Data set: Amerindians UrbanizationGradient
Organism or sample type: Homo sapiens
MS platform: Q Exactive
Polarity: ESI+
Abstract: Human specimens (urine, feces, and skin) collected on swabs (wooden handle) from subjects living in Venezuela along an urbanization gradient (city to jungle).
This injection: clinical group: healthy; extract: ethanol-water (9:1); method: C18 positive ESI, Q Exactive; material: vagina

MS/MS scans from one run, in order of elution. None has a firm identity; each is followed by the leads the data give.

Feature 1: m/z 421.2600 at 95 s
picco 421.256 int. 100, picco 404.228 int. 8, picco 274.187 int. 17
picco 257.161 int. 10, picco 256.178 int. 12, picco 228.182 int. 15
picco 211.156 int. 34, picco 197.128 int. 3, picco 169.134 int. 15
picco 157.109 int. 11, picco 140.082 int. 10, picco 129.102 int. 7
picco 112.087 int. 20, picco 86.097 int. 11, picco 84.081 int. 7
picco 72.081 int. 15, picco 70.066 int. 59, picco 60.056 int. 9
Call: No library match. No formula scored well. Fragments with one fitting formula: 140.082 C6H10N3O+, 86.097 C5H12N+, 84.081 C5H10N+, 72.081 C4H10N+, 70.066 C4H8N+. Often a marker: 86.097 (leucine or isoleucine immonium), 70.066 (proline immonium); isomers are possible.

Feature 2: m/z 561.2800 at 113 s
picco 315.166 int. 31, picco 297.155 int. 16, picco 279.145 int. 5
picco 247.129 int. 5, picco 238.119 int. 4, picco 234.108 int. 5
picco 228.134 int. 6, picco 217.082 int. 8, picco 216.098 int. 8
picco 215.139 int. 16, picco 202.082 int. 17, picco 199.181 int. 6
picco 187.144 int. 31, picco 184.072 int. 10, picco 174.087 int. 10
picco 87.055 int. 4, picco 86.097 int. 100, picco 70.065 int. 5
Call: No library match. No formula scored well. Fragments with one fitting formula: 86.097 C5H12N+, 70.065 C4H8N+.

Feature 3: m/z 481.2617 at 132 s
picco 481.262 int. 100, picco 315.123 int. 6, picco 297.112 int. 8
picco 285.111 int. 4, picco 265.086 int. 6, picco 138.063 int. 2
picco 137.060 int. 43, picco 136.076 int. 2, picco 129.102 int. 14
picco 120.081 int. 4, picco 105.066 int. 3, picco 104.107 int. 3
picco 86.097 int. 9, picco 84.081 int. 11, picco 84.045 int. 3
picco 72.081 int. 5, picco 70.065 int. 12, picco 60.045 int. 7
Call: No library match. No formula scored well. Fragments with one fitting formula: 136.076 C8H10NO+, 120.081 C8H10N+, 105.066 C3H9N2O2+, 104.107 C5H14NO+, 86.097 C5H12N+, 84.081 C5H10N+, 84.045 C4H6NO+, 72.081 C4H10N+, 70.065 C4H8N+, 60.045 C2H6NO+. Often a marker: 86.097 (leucine or isoleucine immonium), 84.081 (lysine or pipecolate immonium), 70.065 (proline immonium); isomers are possible.

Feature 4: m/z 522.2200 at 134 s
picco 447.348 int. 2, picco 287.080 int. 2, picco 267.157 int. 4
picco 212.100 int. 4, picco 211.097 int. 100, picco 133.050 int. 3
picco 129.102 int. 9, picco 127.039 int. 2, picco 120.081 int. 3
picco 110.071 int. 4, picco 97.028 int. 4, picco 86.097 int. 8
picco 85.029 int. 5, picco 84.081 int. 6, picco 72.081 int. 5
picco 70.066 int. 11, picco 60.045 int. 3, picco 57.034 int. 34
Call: Ion C22H36NO13+, likely [M+NH4]+ of C22H32O13; structure open. Estimated probability 0.72.
Fragment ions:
m/z 211.097 C11H15O4+
m/z 97.028 C5H5O2+
m/z 85.029 C4H5O2+
m/z 57.034 C3H5O+

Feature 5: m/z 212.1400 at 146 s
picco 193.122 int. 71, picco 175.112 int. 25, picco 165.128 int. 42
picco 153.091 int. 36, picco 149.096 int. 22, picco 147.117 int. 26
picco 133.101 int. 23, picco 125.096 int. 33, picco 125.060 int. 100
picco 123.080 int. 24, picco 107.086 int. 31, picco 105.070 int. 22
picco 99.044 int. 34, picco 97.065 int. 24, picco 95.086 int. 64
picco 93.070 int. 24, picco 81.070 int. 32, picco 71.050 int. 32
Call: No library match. Tentative formulas, best first: C8H23NO3P+, score 0.69. If C8H23NO3P+: assigned ions: 107.086 C8H11+, 105.070 C8H9+, 95.086 C7H11+, 93.070 C7H9+, 81.070 C6H9+.

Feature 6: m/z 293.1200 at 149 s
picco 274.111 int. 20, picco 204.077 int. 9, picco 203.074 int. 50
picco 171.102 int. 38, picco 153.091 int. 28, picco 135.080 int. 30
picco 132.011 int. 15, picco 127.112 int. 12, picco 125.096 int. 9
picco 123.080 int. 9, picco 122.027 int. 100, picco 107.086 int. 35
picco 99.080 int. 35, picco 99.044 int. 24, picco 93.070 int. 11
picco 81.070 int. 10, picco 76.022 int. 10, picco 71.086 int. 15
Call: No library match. No formula scored well. Fragments with one fitting formula: 107.086 C8H11+, 93.070 C7H9+, 81.070 C6H9+, 71.086 C5H11+.

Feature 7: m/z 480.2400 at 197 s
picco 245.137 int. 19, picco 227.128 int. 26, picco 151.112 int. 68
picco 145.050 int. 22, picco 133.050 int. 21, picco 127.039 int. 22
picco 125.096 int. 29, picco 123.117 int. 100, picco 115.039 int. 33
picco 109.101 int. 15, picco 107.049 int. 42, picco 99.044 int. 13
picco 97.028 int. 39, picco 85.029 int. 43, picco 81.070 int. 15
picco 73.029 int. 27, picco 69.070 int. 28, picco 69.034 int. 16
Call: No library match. Tentative formulas, best first: C25H38NO6S+, score 0.22. Fragments with one fitting formula: 123.117 C9H15+, 115.039 C5H7O3+, 109.101 C8H13+, 85.029 C4H5O2+, 81.070 C6H9+, 73.029 C3H5O2+, 69.070 C5H9+, 69.034 C4H5O+.

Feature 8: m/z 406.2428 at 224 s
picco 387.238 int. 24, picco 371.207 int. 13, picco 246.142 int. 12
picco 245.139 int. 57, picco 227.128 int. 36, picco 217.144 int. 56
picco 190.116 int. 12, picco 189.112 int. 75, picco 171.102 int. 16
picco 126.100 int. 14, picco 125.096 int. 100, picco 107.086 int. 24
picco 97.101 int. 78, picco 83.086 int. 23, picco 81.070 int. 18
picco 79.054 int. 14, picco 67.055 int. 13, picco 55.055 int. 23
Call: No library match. Tentative formulas, best first: C19H36NO8+, score 0.44. Mass differences fit H2O + NH3 to 371.207. Fragments with one fitting formula: 107.086 C8H11+, 97.101 C7H13+, 83.086 C6H11+, 81.070 C6H9+, 79.054 C6H7+, 67.055 C5H7+, 55.055 C4H7+.

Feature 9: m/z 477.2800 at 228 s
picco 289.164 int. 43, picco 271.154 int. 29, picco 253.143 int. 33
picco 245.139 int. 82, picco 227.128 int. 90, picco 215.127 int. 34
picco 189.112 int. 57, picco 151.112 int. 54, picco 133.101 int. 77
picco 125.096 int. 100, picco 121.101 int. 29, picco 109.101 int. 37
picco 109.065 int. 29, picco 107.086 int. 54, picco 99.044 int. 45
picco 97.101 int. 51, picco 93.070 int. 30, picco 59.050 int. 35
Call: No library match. No formula scored well. Fragments with one fitting formula: 151.112 C10H15O+, 109.101 C8H13+, 109.065 C7H9O+, 107.086 C8H11+, 99.044 C5H7O2+, 97.101 C7H13+, 93.070 C7H9+, 59.050 C3H7O+.

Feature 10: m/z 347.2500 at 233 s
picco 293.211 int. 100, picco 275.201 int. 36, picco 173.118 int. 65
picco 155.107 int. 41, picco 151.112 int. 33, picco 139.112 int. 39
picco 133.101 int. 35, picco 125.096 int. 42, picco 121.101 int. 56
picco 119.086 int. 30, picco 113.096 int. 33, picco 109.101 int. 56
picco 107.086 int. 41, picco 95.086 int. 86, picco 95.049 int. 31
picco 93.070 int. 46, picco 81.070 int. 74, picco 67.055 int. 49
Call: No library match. No formula scored well. Fragments with one fitting formula: 139.112 C9H15O+, 119.086 C9H11+, 109.101 C8H13+, 107.086 C8H11+, 95.086 C7H11+, 95.049 C6H7O+, 93.070 C7H9+, 81.070 C6H9+, 67.055 C5H7+.

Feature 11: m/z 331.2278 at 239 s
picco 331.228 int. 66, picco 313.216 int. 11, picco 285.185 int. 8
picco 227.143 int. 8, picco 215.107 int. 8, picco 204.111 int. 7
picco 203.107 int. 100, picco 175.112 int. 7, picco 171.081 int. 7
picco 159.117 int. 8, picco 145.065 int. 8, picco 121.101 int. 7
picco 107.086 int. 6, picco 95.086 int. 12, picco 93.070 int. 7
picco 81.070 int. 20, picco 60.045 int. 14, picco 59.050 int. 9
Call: Ion C21H31O3+, likely [M+H]+ of C21H30O3; structure open. Estimated probability 0.84.
Fragment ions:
m/z 331.228 C21H31O3+ precursor
m/z 313.216 C21H29O2+ loss of H2O
m/z 285.185 C19H25O2+ loss of C2H6O
m/z 227.143 C16H19O+ loss of C5H12O2
m/z 215.107 C14H15O2+ loss of C7H16O
m/z 203.107 C13H15O2+ loss of C8H16O
m/z 175.112 C12H15O+ loss of C9H16O2
m/z 171.081 C12H11O+ loss of C9H20O2
m/z 159.117 C12H15+ loss of C9H16O3
m/z 145.065 C10H9O+ loss of C11H22O2
m/z 107.086 C8H11+
m/z 95.086 C7H11+
m/z 93.070 C7H9+
m/z 81.070 C6H9+
m/z 59.050 C3H7O+

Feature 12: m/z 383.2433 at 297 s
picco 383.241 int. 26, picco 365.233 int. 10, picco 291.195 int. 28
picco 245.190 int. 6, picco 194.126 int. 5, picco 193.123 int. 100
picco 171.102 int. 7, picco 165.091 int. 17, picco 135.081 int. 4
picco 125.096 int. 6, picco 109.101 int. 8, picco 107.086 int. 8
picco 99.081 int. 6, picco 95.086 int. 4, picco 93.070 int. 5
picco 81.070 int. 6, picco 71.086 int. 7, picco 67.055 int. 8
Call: Ion C21H35O6+, likely [M+H]+ of C21H34O6; structure open. A better scan would help confirm this. Estimated probability 0.72.
Fragment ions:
m/z 383.241 C21H35O6+ precursor
m/z 365.233 C21H33O5+ loss of H2O
m/z 291.195 C18H27O3+ loss of C3H8O3
m/z 245.190 C17H25O+ loss of C4H10O5
m/z 193.123 C12H17O2+ loss of C9H18O4
m/z 171.102 C9H15O3+
m/z 165.091 C10H13O2+
m/z 135.081 C9H11O+
m/z 109.101 C8H13+
m/z 107.086 C8H11+
m/z 99.081 C6H11O+
m/z 95.086 C7H11+
m/z 93.070 C7H9+
m/z 81.070 C6H9+
m/z 71.086 C5H11+
m/z 67.055 C5H7+

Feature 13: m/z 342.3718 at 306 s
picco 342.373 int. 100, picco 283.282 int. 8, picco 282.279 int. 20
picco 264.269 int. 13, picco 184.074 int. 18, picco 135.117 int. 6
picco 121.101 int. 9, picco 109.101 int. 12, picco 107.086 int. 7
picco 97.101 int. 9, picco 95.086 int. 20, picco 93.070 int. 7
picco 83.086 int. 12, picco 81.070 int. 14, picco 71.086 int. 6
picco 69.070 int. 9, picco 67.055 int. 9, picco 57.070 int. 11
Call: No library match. No formula scored well. Fragments with one fitting formula: 135.117 C10H15+, 109.101 C8H13+, 107.086 C8H11+, 97.101 C7H13+, 95.086 C7H11+, 93.070 C7H9+, 83.086 C6H11+, 81.070 C6H9+, 71.086 C5H11+, 69.070 C5H9+, 67.055 C5H7+, 57.070 C4H9+.

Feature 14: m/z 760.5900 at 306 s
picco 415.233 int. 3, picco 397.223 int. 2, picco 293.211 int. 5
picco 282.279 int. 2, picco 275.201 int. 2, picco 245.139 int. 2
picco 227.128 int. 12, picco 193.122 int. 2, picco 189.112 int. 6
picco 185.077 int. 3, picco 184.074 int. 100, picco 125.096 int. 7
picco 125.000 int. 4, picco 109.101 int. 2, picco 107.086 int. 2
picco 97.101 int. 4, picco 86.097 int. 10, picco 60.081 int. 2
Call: Probably PC 34:1, C42H82NO8P, as [M+H]+. A better scan would help confirm this. Estimated probability 0.72.
Fragment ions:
m/z 293.211 C18H29O3+
m/z 227.128 C12H19O4+
m/z 189.112 C9H17O4+
m/z 184.074 C5H15NO4P+
m/z 125.000 C2H6O4P+
m/z 97.101 C7H13+
m/z 86.097 C5H12N+

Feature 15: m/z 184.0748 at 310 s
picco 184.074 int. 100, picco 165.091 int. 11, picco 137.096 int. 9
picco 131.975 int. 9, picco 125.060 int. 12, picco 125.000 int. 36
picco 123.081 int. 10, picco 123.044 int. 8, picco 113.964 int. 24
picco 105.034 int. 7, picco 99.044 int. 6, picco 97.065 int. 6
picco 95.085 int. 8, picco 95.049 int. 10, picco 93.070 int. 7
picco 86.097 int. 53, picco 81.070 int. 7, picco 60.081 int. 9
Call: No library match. No formula scored well. Fragments with one fitting formula: 123.044 C7H7O2+, 95.049 C6H7O+, 93.070 C7H9+, 86.097 C5H12N+, 81.070 C6H9+, 60.081 C3H10N+.
